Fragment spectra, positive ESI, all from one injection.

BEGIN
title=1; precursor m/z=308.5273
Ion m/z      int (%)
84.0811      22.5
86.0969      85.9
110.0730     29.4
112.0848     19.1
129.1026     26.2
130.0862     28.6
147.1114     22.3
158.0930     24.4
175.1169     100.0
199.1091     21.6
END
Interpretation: Low-mass fragments fit 86.0969 C5H12N+, 84.0811 C5H10N+. It comes off at 2.9 min.

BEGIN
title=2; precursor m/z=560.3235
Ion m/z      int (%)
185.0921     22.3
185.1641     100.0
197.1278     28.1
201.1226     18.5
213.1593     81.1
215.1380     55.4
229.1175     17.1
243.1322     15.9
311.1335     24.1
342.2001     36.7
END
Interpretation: Tentative composition C25H46N5O9+. This spectrum alone may not be enough to confirm it. It comes off at 3.2 min.
Fragment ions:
185.0921: C8H13N2O3+
185.1641: C10H21N2O+
197.1278: C10H17N2O2+
201.1226: C9H17N2O3+
213.1593: C11H21N2O2+
215.1380: C10H19N2O3+
229.1175: C10H17N2O4+

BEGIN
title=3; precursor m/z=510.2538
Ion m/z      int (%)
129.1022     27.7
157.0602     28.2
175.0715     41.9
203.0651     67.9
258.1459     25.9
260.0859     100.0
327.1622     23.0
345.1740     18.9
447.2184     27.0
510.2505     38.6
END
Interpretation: No annotation. It comes off at 3.1 min.

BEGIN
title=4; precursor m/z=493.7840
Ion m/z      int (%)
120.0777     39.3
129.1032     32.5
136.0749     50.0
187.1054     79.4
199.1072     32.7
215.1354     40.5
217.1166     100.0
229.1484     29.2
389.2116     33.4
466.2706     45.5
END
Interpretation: Unknown. It comes off at 3.2 min.

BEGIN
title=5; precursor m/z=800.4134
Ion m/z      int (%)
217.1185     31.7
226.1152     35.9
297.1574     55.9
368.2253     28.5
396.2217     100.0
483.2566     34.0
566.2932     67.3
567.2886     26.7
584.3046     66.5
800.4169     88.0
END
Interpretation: Tentative composition C34H58N9O13+. It comes off at 2.8 min.

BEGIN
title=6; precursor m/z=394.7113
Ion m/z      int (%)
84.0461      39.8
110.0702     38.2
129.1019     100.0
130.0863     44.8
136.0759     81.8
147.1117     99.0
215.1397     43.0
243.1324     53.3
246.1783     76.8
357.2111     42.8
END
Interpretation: Low-mass fragments fit 147.1117 C6H15N2O2+. It comes off at 2.8 min.

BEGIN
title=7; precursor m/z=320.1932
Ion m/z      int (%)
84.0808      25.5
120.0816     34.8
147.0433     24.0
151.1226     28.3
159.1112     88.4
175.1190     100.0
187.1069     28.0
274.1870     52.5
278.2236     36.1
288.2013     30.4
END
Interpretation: Formula candidates: C12H26N5O5+ 0.32. Losses from the precursor: CH2O2 to 274.1870. Low-mass fragments fit 151.1226 C9H15N2+, 84.0808 C5H10N+. It comes off at 2.9 min.

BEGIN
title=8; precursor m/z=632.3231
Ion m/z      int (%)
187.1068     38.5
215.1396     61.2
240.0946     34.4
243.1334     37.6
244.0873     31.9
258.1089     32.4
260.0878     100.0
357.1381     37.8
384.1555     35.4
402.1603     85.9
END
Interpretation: No confident match or formula. It comes off at 3.1 min.

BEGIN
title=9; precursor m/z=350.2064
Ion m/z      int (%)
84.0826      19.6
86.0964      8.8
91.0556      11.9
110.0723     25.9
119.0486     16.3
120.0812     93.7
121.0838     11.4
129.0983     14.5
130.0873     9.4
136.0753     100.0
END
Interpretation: C18H28N3O4+; most likely C18H27N3O4 as [M+H]+. No structure assigned. It comes off at 3.2 min.
Fragment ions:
86.0964: C5H12N+
119.0486: C8H7O+
136.0753: C8H10NO+

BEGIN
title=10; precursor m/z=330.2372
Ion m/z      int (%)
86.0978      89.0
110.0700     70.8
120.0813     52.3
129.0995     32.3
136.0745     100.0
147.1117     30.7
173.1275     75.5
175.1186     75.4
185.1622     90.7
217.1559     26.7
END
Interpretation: Tentative composition C16H32N3O4+. This spectrum alone may not be enough to confirm it. It comes off at 3.3 min.
Fragment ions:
110.0700: C5H8N3+
136.0745: C8H10NO+
147.1117: C6H15N2O2+
173.1275: C8H17N2O2+
217.1559: C10H21N2O3+

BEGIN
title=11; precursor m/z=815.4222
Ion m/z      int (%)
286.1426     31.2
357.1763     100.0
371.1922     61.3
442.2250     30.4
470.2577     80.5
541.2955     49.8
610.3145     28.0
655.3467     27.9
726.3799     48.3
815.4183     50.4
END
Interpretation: Tentative composition C34H59N10O13+. It comes off at 3.2 min.
Fragment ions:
726.3799: C31H52N9O11+
815.4183: C34H59N10O13+ precursor

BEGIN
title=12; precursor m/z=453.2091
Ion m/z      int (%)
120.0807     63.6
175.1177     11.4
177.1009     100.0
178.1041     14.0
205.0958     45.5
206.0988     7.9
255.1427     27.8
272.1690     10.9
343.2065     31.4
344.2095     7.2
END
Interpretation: Tentative composition C24H29N4O5+. This scan alone may not settle the call. It comes off at 2.9 min.
Fragment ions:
175.1177: C6H15N4O2+
177.1009: C10H13N2O+
205.0958: C11H13N2O2+
255.1427: C11H19N4O3+

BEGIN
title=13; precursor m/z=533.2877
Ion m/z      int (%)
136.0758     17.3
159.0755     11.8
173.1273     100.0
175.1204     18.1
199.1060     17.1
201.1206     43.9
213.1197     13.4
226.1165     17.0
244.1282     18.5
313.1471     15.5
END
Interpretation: Tentative composition C22H41N6O9+. This scan alone may not settle the call. It comes off at 3.1 min.
Fragment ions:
136.0758: C8H10NO+
159.0755: C6H11N2O3+
173.1273: C8H17N2O2+
213.1197: C5H17N4O5+
244.1282: C10H18N3O4+

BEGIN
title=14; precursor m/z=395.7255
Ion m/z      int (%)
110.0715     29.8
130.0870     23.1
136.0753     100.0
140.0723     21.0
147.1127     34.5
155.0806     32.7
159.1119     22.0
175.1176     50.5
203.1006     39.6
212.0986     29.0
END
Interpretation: Low-mass fragments fit 130.0870 C6H12NO2+. It comes off at 2.9 min.

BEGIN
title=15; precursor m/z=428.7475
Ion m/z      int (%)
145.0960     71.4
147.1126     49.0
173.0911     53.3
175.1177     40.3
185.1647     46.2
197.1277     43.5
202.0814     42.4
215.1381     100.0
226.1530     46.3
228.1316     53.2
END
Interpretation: Low-mass fragments fit 145.0960 C6H13N2O2+. It comes off at 3.0 min.

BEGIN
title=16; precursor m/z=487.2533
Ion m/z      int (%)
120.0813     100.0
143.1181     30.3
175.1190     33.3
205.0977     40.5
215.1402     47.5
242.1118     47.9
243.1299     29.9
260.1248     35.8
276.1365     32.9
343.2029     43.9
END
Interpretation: No confident match or formula. It comes off at 3.1 min.

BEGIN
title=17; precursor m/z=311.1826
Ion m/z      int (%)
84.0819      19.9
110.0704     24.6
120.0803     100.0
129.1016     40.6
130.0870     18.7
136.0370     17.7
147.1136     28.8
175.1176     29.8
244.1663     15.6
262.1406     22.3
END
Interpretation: Low-mass fragments fit 130.0870 C6H12NO2+. It comes off at 3.1 min.

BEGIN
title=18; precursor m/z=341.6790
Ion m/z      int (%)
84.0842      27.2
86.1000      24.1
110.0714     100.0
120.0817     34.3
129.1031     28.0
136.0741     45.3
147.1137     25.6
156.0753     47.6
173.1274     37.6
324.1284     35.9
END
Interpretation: Low-mass fragments fit 129.1031 C6H13N2O+. It comes off at 3.0 min.

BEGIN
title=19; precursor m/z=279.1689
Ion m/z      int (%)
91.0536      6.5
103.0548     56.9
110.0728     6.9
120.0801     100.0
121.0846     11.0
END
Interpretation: Tentatively 2-[[(2S)-2-amino-3-phenylpropanoyl]amino]hexanoic acid, CCCCC(NC(=O)C(N)Cc1ccccc1)C(=O)O or a related isomer (C15H22N2O3, [M+H]+). Likely class: Carboxylic acids and derivatives. It comes off at 3.2 min.
Fragment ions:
91.0536: C7H7+
103.0548: C8H7+

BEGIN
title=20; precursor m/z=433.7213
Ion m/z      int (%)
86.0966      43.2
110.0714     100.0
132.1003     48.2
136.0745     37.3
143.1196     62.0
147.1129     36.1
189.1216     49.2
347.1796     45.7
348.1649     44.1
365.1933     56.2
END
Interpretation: Low-mass fragments fit 86.0966 C5H12N+. It comes off at 3.0 min.

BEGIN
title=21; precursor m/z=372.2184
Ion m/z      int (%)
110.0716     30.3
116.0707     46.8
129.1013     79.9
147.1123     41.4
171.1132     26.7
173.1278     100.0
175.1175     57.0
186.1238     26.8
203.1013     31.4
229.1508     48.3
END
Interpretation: Low-mass fragments fit 116.0707 C5H10NO2+. It comes off at 3.1 min.

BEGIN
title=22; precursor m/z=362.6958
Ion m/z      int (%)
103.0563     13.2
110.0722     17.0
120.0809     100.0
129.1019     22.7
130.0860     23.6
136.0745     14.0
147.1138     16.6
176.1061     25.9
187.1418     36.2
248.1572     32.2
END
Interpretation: Not annotated. It comes off at 3.2 min.

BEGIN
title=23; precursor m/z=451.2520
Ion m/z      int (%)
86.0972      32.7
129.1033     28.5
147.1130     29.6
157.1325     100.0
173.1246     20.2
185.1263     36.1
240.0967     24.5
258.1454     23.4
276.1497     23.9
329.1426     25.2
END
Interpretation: Tentative composition C20H36N4NaO6+. This ion alone may not settle the call. It comes off at 3.1 min.
Fragment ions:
86.0972: C5H12N+
157.1325: C8H17N2O+
185.1263: C7H18N2NaO2+

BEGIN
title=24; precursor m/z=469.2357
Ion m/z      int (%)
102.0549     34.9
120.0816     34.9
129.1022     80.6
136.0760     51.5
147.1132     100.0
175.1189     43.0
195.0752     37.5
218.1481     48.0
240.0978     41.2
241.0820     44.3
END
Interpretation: Low-mass fragments fit 136.0760 C8H10NO+, 102.0549 C4H8NO2+. It comes off at 3.1 min.

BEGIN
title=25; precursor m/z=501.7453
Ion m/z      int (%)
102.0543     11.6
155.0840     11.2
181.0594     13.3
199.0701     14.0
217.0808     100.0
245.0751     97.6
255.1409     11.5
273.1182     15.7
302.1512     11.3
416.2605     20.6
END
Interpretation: Low-mass fragments fit 102.0543 C4H8NO2+. It comes off at 3.0 min.

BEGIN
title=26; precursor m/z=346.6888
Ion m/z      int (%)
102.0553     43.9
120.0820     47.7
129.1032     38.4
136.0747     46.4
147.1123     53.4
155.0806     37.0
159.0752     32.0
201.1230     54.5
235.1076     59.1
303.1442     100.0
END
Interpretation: Low-mass fragments fit 129.1032 C6H13N2O+, 102.0553 C4H8NO2+. It comes off at 2.9 min.

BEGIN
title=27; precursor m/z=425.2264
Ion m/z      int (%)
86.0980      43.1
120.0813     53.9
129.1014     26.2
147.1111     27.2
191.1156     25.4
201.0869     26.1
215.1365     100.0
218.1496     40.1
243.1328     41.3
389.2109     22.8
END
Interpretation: No confident match or formula. It comes off at 3.1 min.

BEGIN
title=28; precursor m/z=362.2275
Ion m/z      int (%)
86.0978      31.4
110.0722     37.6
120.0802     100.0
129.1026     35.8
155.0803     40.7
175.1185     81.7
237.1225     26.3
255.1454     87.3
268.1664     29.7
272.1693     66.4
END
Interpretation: Low-mass fragments fit 129.1026 C6H13N2O+. It comes off at 3.3 min.

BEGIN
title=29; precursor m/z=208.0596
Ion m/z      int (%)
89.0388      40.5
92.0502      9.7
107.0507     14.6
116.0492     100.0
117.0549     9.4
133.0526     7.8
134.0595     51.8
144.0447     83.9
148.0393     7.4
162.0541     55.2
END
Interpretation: C10H10NO4+; most likely C10H9NO4 as [M+H]+. No structure assigned. Likely class: Indoles and derivatives. This scan alone may not settle the call. It comes off at 2.8 min.
Fragment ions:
89.0388: C7H5+
92.0502: C6H6N+
116.0492: C8H6N+
134.0595: C8H8NO+
144.0447: C9H6NO+
148.0393: C8H6NO2+
162.0541: C9H8NO2+
Ranked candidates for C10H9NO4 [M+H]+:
12% 2-(7-hydroxy-2-oxo-1,3-dihydroindol-3-yl)acetic acid, O=C(O)CC1C(=O)Nc2c(O)cccc21
4% 2-(6-hydroxy-2-oxo-1,3-dihydroindol-3-yl)acetic acid, O=C(O)CC1C(=O)Nc2cc(O)ccc21
3% 2-(5-hydroxy-2-oxo-1,3-dihydroindol-3-yl)acetic acid, O=C(O)CC1C(=O)Nc2ccc(O)cc21 (in silico)
81% other

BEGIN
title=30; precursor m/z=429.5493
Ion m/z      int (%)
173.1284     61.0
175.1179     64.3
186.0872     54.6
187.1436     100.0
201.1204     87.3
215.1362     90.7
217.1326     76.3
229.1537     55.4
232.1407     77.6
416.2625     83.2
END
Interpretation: No confident match or formula. It comes off at 3.3 min.

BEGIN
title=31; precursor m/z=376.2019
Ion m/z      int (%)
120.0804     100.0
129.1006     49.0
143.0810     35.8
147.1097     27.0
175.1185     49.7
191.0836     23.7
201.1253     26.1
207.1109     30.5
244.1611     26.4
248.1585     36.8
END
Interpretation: Losses from the precursor: C5H8O4 to 244.1611. It comes off at 2.9 min.

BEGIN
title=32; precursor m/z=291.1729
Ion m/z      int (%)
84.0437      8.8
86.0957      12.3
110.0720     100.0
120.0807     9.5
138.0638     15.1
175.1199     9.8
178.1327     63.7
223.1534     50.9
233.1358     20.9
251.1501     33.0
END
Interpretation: Low-mass fragments fit 86.0957 C5H12N+. It comes off at 3.2 min.

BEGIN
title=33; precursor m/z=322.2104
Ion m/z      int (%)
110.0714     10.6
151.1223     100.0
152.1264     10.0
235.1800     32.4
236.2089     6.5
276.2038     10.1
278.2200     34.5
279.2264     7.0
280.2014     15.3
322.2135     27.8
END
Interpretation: Tentative composition C17H28N3O3+. This scan alone may not settle the call. It comes off at 2.9 min.
Fragment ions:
110.0714: C5H8N3+
151.1223: C9H15N2+
235.1800: C14H23N2O+
278.2200: C16H28N3O+
280.2014: C15H26N3O2+
322.2135: C17H28N3O3+ precursor

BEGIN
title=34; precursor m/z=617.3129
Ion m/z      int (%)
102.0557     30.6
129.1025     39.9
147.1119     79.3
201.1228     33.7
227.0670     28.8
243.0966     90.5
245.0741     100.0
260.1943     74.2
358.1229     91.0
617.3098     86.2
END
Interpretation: C26H45N6O11+; most likely C26H44N6O11 as [M+H]+. No structure assigned. It comes off at 2.8 min.
Fragment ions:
102.0557: C4H8NO2+
129.1025: C6H13N2O+
147.1119: C6H15N2O2+
201.1228: C9H17N2O3+
358.1229: C14H20N3O8+
617.3098: C26H45N6O11+ precursor

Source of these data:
Source: Mus musculus
Mass spectrometer: maXis
Sample: treatment: gavage of Glycocholic acid; background: antibiotic treated (ampicillin, vancomycin, neomycin, metronidazole); material: ileum; method: C18 reverse phase, ESI positive, maXis Impact HD; extract: methanol-water (7:3); health: healthy
Data set: Antibiotic Mice All Tissue
